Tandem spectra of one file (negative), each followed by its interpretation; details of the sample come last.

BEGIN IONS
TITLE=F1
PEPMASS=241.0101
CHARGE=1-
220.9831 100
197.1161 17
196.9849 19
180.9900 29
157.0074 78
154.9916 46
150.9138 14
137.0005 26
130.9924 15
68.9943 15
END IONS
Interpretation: Ion formula probably C6H4F7O2-. RT 9.3 min. CE 30.

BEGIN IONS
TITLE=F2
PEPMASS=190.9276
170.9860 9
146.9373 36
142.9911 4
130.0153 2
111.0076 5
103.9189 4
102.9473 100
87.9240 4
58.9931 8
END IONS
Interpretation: Reads as inorganic or metal-containing ion. Confidence 0.80. RT 9.4 min. CE 30.

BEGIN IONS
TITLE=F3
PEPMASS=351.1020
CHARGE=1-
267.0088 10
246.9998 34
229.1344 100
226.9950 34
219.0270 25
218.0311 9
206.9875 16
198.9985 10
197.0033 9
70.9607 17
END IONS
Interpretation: The ion is C16H19N2O5S-. This scan alone may not settle the call. RT 9.4 min. CE 30.

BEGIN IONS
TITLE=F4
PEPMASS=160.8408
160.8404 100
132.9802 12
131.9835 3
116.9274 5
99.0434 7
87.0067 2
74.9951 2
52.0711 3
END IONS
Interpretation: Reads as inorganic or metal-containing ion. This scan alone may not settle the call. Confidence 0.78. RT 9.4 min. CE 30.

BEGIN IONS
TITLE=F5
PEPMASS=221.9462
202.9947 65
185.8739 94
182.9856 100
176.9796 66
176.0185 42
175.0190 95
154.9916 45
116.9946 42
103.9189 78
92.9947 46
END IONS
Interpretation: Reads as inorganic or metal-containing ion. Confidence 0.80. RT 9.3 min. CE 30.

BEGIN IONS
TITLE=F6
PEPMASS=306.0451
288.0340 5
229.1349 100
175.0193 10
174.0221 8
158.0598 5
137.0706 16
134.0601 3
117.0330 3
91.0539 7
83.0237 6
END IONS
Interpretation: Not annotated. RT 9.4 min. CE 30.

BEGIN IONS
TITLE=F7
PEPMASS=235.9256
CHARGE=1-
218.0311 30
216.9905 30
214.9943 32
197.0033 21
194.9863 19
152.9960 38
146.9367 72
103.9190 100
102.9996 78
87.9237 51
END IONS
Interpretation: Reads as inorganic or metal-containing ion. This scan alone may not settle the call. Confidence 0.78. RT 9.3 min. CE 30.

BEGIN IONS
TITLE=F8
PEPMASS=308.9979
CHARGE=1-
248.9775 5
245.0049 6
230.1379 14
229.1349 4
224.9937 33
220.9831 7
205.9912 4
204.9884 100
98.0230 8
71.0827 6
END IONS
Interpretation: Ion formula probably C7H5F7NaO4-. Another ion of the same compound would help confirm this. Confidence 0.71. RT 9.3 min. CE 30.

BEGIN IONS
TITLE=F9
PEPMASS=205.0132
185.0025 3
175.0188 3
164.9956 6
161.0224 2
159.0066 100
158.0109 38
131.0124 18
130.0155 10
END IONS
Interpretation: Neutral losses: CH2O2 to 159.0066, C2H2O3 to 131.0124. Ion formula probably C10H5O5-. Another ion of the same compound would help confirm this. Confidence 0.73. RT 9.3 min. CE 30.

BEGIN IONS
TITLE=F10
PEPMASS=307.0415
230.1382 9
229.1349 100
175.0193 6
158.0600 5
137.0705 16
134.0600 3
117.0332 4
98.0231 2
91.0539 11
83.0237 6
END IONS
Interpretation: No confident match or formula. RT 9.4 min. CE 30.

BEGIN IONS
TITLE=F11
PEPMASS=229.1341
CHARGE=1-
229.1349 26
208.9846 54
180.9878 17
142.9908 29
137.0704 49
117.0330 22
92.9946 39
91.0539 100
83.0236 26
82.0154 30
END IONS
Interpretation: Ion formula probably C14H17N2O-. This spectrum alone may not be enough to confirm it. Confidence 0.81. RT 9.4 min. CE 30.

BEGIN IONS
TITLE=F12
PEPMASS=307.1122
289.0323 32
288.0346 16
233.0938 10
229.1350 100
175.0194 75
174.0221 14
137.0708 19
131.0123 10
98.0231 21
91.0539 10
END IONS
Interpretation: The ion is C15H19N2O3S-. RT 9.3 min. CE 30.

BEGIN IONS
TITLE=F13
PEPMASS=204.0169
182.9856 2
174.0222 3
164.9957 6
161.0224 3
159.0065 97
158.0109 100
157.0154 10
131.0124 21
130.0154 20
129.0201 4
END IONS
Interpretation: Neutral losses: CH2O2 to 158.0109, C2H2O3 to 130.0154. RT 9.3 min. CE 30.

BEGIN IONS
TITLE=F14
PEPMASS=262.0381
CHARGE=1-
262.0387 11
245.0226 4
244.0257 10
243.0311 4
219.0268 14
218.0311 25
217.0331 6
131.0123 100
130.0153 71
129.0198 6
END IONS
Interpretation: Reads as metal adduct ion. Confidence 0.60. RT 9.4 min. CE 30.

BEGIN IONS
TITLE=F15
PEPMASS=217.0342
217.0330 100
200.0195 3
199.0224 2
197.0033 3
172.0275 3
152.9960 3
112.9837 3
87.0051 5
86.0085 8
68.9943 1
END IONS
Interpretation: Neutral losses: H2O to 199.0224. RT 9.3 min. CE 30.

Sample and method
Source: Homo sapiens
Mass spectrometer: Agilent 6545 QTOF
This injection: material: breast cancer cells; strain: MDA-MB-231; genotype: KDM2B knockdown (shKDM2B); extract: 80% methanol; chromatography: Reversed phase; Agilent InfityLab Poroshell 120 SB-C18 (100 x 2.1mm, 2.7um)
Title: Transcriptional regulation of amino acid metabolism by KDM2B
